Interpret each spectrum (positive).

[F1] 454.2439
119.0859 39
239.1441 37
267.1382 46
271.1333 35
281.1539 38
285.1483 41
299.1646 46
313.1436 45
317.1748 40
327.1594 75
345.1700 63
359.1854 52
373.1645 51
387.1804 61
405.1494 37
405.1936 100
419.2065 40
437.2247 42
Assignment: Likely formula C23H32O8 ([M+NH4]+, ion C23H36NO8+). RT = 574 s

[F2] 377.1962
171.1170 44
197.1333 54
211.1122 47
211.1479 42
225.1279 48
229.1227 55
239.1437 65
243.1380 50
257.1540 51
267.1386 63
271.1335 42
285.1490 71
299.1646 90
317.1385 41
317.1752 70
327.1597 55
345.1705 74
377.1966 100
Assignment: Likely formula C21H28O6 ([M+H]+, ion C21H29O6+). RT = 576 s.
Annotated peaks: 171.1170 C13H15+ | 197.1333 C15H17+ | 211.1122 C15H15O+ | 225.1279 C16H17O+ | 229.1227 C15H17O2+ | 239.1437 C17H19O+ | 243.1380 C16H19O2+ | 257.1540 C17H21O2+ | 267.1386 C18H19O2+ | 271.1335 C17H19O3+ | 285.1490 C18H21O3+ (loss of C3H8O3) | 299.1646 C19H23O3+ (loss of C2H6O3) | 317.1752 C19H25O4+ (loss of C2H4O2) | 327.1597 C20H23O4+ (loss of CH6O2) | 345.1705 C20H25O5+ (loss of CH4O) | 377.1966 precursor

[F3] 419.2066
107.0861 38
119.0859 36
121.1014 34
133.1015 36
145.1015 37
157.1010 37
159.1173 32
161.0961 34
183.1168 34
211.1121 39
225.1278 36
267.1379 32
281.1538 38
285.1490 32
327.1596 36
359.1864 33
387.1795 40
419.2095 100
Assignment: The ion is C23H31O7+. RT = 576 s.
Annotated peaks: 107.0861 C8H11+ | 119.0859 C9H11+ | 121.1014 C9H13+ | 133.1015 C10H13+ | 145.1015 C11H13+ | 157.1010 C12H13+ | 159.1173 C12H15+ | 161.0961 C11H13O+ | 183.1168 C14H15+ | 211.1121 C15H15O+ | 225.1278 C16H17O+ | 281.1538 C19H21O2+ | 285.1490 C18H21O3+ | 327.1596 C20H23O4+ (loss of C3H8O3) | 359.1864 C21H27O5+ (loss of C2H4O2) | 419.2095 precursor

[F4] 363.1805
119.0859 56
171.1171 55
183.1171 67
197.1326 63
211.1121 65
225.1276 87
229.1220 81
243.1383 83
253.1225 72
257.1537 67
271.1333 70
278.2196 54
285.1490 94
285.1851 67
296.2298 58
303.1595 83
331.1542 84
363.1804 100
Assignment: Likely formula C20H26O6 ([M+H]+, ion C20H27O6+). RT = 577 s.
Annotated peaks: 119.0859 C9H11+ | 171.1171 C13H15+ | 183.1171 C14H15+ | 197.1326 C15H17+ | 211.1121 C15H15O+ | 225.1276 C16H17O+ | 243.1383 C16H19O2+ | 253.1225 C17H17O2+ | 257.1537 C17H21O2+ | 271.1333 C17H19O3+ (loss of C3H8O3) | 285.1490 C18H21O3+ (loss of C2H6O3) | 285.1851 C19H25O2+ (loss of CH2O4) | 303.1595 C18H23O4+ (loss of C2H4O2) | 363.1804 precursor

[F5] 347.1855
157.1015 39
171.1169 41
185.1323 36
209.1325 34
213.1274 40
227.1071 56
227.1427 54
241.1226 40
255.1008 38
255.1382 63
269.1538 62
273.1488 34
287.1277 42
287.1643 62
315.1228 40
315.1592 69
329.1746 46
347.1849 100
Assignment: The ion is C20H27O5+. RT = 580 s.
Annotated peaks: 157.1015 C12H13+ | 171.1169 C13H15+ | 185.1323 C14H17+ | 209.1325 C16H17+ | 213.1274 C15H17O+ | 227.1071 C15H15O2+ | 241.1226 C16H17O2+ | 255.1382 C17H19O2+ (loss of C3H8O3) | 269.1538 C18H21O2+ (loss of C2H6O3) | 273.1488 C17H21O3+ (loss of C3H6O2) | 287.1643 C18H23O3+ (loss of C2H4O2) | 347.1849 precursor

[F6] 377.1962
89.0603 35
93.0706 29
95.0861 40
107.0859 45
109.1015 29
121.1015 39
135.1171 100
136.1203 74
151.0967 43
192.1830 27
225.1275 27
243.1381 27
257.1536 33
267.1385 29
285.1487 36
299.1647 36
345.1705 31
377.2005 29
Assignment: Likely formula C21H28O6 ([M+H]+, ion C21H29O6+). RT = 581 s.
Annotated peaks: 93.0706 C7H9+ | 95.0861 C7H11+ | 107.0859 C8H11+ | 109.1015 C8H13+ | 121.1015 C9H13+ | 135.1171 C10H15+ | 151.0967 C6H15O4+ | 225.1275 C16H17O+ | 243.1381 C16H19O2+ | 257.1536 C17H21O2+ | 267.1385 C18H19O2+ | 285.1487 C18H21O3+ (loss of C3H8O3) | 299.1647 C19H23O3+ (loss of C2H6O3) | 345.1705 C20H25O5+ (loss of CH4O) | 377.2005 precursor

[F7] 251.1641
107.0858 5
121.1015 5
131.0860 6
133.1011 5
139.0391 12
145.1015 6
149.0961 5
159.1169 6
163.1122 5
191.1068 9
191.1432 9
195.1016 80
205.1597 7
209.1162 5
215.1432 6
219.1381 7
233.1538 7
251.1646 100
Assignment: Likely formula C15H22O3 ([M+H]+, ion C15H23O3+). RT = 583 s.
Annotated peaks: 107.0858 C8H11+ | 121.1015 C9H13+ | 131.0860 C10H11+ | 133.1011 C10H13+ | 139.0391 C7H7O3+ | 145.1015 C11H13+ | 149.0961 C10H13O+ | 159.1169 C12H15+ (loss of C3H8O3) | 163.1122 C11H15O+ (loss of C4H8O2) | 191.1068 C12H15O2+ (loss of C3H8O) | 191.1432 C13H19O+ (loss of C2H4O2) | 195.1016 C11H15O3+ (loss of C4H8) | 205.1597 C14H21O+ (loss of CH2O2) | 215.1432 C15H19O+ (loss of 2 H2O) | 219.1381 C14H19O2+ (loss of CH4O) | 233.1538 C15H21O2+ (loss of H2O) | 251.1646 precursor

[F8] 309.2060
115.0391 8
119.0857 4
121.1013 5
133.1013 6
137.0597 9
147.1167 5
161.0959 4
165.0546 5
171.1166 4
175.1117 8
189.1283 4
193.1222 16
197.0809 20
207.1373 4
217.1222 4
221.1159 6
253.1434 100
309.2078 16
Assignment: Likely formula C18H28O4 ([M+H]+, ion C18H29O4+). RT = 595 s.
Annotated peaks: 115.0391 C5H7O3+ | 121.1013 C9H13+ | 133.1013 C10H13+ | 137.0597 C8H9O2+ | 147.1167 C11H15+ | 165.0546 C9H9O3+ | 175.1117 C12H15O+ | 189.1283 C13H17O+ | 193.1222 C12H17O2+ | 197.0809 C10H13O4+ | 253.1434 C14H21O4+ (loss of C4H8) | 309.2078 precursor

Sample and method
Source given for the study: environmental samples
Mass spectrometer: Q Exactive
Preparation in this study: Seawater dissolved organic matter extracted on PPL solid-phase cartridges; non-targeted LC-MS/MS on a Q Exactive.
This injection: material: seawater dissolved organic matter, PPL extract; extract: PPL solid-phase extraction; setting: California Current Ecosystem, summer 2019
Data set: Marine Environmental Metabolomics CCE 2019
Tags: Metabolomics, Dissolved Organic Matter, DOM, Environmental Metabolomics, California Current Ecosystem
